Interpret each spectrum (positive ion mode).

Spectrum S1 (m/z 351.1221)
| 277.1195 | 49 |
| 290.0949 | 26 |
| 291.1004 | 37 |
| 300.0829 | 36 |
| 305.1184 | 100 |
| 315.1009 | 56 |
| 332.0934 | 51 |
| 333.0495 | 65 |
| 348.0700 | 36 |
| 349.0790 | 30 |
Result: Best ion formula, uncertain: C21H19O5+. This scan alone may not settle the call. Much of the strong signal is not assigned to this ion. Observed at 231 s.

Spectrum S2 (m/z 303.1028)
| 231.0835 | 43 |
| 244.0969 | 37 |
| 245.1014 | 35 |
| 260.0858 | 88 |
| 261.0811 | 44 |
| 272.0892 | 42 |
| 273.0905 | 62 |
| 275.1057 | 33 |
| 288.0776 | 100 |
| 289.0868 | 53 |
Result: Mass differences fit CO to 275.1057, CH2O to 273.0905. Observed at 233 s.

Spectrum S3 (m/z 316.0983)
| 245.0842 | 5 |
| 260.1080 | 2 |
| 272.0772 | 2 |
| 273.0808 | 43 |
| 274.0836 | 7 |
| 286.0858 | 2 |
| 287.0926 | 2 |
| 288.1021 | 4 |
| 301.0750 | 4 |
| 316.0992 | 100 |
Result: Tentative formulas, best first: C20H14NO3+ (score 0.79, explains 83%); C12H18N3O5S+ (score 0.18, explains 89%). Observed at 244 s.

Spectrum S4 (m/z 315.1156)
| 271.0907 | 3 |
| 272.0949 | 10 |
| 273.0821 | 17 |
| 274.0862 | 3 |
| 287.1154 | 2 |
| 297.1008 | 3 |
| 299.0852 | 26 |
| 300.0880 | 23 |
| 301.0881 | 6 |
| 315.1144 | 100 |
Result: Best ion formula, uncertain: C20H15N2O2+. Observed at 250 s.

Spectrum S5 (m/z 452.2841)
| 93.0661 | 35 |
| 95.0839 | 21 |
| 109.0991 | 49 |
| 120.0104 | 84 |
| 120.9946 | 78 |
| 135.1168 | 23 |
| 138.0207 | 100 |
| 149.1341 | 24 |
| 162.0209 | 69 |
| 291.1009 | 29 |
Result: Tentatively CC(=O)NC(CS(=O)CC=C(C)CCC=C(C)CCC=C(C)CCC=C(C)C)C(=O)O (C25H41NO4S, [M+H]+). Estimated probability 0.52. Observed at 274 s.
Candidates for C25H41NO4S [M+H]+, with the chance of each: 0.52 CC(=O)NC(CS(=O)CC=C(C)CCC=C(C)CCC=C(C)CCC=C(C)C)C(=O)O; 0.48 other

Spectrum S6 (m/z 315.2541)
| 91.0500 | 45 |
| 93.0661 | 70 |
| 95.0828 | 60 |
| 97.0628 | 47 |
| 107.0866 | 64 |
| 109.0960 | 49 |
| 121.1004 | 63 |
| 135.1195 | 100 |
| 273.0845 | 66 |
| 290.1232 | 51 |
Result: Best ion formula, uncertain: C18H35O4+. Much of the strong signal is not assigned to this ion. Observed at 280 s.

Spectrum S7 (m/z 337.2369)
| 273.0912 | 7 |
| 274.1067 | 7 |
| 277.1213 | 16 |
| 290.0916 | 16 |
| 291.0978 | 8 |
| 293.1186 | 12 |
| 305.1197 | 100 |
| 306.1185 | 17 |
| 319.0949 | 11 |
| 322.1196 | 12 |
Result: Best ion formula, uncertain: C18H34NaO4+. This ion alone may not settle the call. Much of the strong signal is not assigned to this ion. Observed at 285 s.

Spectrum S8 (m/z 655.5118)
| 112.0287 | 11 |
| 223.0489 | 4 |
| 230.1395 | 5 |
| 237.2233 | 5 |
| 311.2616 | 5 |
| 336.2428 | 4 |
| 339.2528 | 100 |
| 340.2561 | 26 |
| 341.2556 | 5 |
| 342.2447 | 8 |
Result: Likely the lipid MG 15:0 (C18H36O4, [2M+Na]+). This ion alone may not settle the call. Estimated probability 0.75. Observed at 294 s.

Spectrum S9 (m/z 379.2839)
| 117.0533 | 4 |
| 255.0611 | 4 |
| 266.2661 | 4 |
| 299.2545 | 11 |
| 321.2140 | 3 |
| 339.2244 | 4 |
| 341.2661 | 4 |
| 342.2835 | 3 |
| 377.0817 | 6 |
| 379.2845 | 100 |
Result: Composition C21H40NaO4+; not identified further. This ion alone may not settle the call. Observed at 323 s.

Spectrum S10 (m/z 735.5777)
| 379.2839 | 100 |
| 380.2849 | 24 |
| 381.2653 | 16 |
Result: Best ion formula, uncertain: C42H80NaO8+. Estimated probability 0.81. Observed at 323 s.

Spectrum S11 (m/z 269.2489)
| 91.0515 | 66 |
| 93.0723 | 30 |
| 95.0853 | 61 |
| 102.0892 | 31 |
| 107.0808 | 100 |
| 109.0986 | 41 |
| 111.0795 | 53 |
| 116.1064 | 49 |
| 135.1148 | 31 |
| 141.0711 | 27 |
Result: C17H33O2+; most likely C17H32O2 as [M+H]+. No structure assigned. Much of the strong signal is not assigned to this ion. Observed at 326 s.

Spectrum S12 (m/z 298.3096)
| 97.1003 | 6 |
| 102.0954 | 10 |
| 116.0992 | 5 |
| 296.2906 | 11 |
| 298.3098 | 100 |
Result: Best ion formula, uncertain: C19H40NO+. Observed at 356 s.

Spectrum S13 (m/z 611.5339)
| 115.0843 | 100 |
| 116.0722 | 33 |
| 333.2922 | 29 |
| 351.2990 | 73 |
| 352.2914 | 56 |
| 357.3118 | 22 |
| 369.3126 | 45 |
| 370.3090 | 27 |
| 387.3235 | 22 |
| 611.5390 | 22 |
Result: Composition C36H71N2O5+; not identified further. Estimated probability 1.00. Observed at 358 s.

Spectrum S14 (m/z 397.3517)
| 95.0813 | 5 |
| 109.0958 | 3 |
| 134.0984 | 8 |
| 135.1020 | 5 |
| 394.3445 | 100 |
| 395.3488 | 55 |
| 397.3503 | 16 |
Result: Best ion formula, uncertain: C28H45O+. This scan alone may not settle the call. Much of the strong signal is not assigned to this ion. Observed at 386 s.

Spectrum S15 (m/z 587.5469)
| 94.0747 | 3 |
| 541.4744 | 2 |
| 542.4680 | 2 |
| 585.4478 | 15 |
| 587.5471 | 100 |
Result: Composition C36H72N2NaO2+; not identified further. This ion alone may not settle the call. Observed at 401 s.

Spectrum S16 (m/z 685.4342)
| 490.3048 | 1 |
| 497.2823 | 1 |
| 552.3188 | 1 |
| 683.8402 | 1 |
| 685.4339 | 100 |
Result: Composition C42H63NaO4P+; not identified further. This ion alone may not settle the call. Observed at 431 s.

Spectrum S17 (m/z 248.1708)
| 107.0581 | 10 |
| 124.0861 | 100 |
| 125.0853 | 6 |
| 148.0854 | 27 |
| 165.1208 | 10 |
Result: Best ion formula, uncertain: C12H19N6+. What was isolated is the M+1 isotope of that ion. Estimated probability 0.66. Observed at 574 s.

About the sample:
Sample origin: Streptomyces sp. QL37
Instrument: microTOF LC
Preparation in this study: Culture extracts diluted 1:10 and analysed by microTOF LC-MS; media controls diluted 1:10 or 1:100.
Genotype: wild type
Medium: R5 medium
Project: Streptomyces species QL37 standards
Accession: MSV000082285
